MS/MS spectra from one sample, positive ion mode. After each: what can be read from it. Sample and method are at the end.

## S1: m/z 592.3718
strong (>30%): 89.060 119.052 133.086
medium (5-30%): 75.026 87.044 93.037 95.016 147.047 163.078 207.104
By mass alone: 133.086 C6H13O3+, 89.060 C4H9O2+, 87.044 C4H7O2+. Often a marker: 133.086 (polyethylene glycol unit), 89.060 (polyethylene glycol unit); isomers are possible. No confident formula. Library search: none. Eluted at 218 s.

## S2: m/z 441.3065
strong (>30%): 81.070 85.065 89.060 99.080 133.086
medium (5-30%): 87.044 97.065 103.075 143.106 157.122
Best ion formula, uncertain: C21H45O9+. Estimated probability 0.56. Eluted at 219 s.
Fragment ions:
81.070 = C6H9+
85.065 = C5H9O+
87.044 = C4H7O2+
89.060 = C4H9O2+
97.065 = C6H9O+
99.080 = C6H11O+
103.075 = C5H11O2+
133.086 = C6H13O3+
143.106 = C8H15O2+
157.122 = C9H17O2+

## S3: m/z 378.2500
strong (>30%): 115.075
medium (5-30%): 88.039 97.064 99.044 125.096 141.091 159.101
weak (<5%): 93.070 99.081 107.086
C18H36NO7+; most likely C18H32O7 as [M+NH4]+. No structure assigned. This scan alone may not settle the call. Estimated probability 0.73. Eluted at 220 s.
Fragment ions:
93.070 = C7H9+
97.064 = C6H9O+
99.044 = C5H7O2+
107.086 = C8H11+
115.075 = C6H11O2+
125.096 = C8H13O+
141.091 = C8H13O2+
159.101 = C8H15O3+

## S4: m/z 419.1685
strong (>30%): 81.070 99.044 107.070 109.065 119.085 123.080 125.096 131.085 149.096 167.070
Best ion formula, uncertain: C22H27O8+. Estimated probability 0.57. Eluted at 220 s.
Fragment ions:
81.070 = C6H9+
99.044 = C5H7O2+
107.070 = C4H11O3+
109.065 = C7H9O+
119.085 = C9H11+
123.080 = C8H11O+
125.096 = C8H13O+
131.085 = C10H11+
149.096 = C10H13O+
167.070 = C9H11O3+

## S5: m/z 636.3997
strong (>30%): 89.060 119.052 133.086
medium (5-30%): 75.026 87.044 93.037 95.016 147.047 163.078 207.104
By mass alone: 133.086 C6H13O3+, 89.060 C4H9O2+, 87.044 C4H7O2+. Often a marker: 133.086 (polyethylene glycol unit), 89.060 (polyethylene glycol unit); isomers are possible. No confident formula. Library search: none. Eluted at 221 s.

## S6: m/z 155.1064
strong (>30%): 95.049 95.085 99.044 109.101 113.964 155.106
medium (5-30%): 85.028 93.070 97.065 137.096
C9H15O2+; most likely C9H14O2 as [M+H]+. No structure assigned. Estimated probability 0.84. Eluted at 222 s.
Fragment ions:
85.028 = C4H5O2+
93.070 = C7H9+
95.049 = C6H7O+
95.085 = C7H11+
97.065 = C6H9O+
99.044 = C5H7O2+
109.101 = C8H13+
137.096 = C9H13O+
155.106 = C9H15O2+ precursor

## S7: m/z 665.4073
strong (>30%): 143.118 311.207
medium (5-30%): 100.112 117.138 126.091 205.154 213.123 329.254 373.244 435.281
Best ion formula, uncertain: C29H57N6O11+. Estimated probability 0.51. Eluted at 223 s.
Fragment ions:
100.112 = C6H14N+
117.138 = C6H17N2+
126.091 = C7H12NO+
143.118 = C7H15N2O+
205.154 = C9H21N2O3+
213.123 = C10H17N2O3+
329.254 = C16H33N4O3+
373.244 = C17H33N4O5+
435.281 = C19H39N4O7+

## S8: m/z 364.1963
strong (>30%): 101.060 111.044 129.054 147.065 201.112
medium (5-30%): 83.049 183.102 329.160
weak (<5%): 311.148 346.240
Tentatively 6-[4-(5-carboxypentanoyloxy)butoxy]-6-oxohexanoic acid, O=C(O)CCCCC(=O)OCCCCOC(=O)CCCCC(=O)O (C16H26O8, [M+NH4]+). Likely class: Carboxylic acids and derivatives. Estimated probability 0.63. Eluted at 223 s.
Possible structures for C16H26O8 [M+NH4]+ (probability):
6-[4-(5-carboxypentanoyloxy)butoxy]-6-oxohexanoic acid, O=C(O)CCCCC(=O)OCCCCOC(=O)CCCCC(=O)O 0.63
6-[3-(5-carboxypentanoyloxy)butoxy]-6-oxohexanoic acid, CC(CCOC(=O)CCCCC(=O)O)OC(=O)CCCCC(=O)O 0.15
something else 0.22
Fragment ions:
83.049 = C5H7O+
101.060 = C5H9O2+
111.044 = C6H7O2+
129.054 = C6H9O3+
147.065 = C6H11O4+
183.102 = C10H15O3+
201.112 = C10H17O4+
329.160 = C16H25O7+

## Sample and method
Species named by the depositors: Homo sapiens
MS platform: Q Exactive
Setting: house
Material: surface swab
Extract: ethanol
Project: Homechem LCMS data
MassIVE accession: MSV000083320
